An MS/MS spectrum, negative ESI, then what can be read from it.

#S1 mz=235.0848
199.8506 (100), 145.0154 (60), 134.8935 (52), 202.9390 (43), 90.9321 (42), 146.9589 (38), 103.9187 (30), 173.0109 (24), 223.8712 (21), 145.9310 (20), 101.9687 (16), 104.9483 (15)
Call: Reads as inorganic or metal-containing ion. This scan alone may not settle the call. Retention 38.8 min. Collision energy 21.5.

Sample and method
Source: Solanum lycopersicum
MS platform: Thermo Q Exactive Plus Orbitrap
Strain: Moneymaker
Treatment: hypoxia (48 h waterlogging)
Method: C30 reversed phase, negative mode
Material: roots
Extract: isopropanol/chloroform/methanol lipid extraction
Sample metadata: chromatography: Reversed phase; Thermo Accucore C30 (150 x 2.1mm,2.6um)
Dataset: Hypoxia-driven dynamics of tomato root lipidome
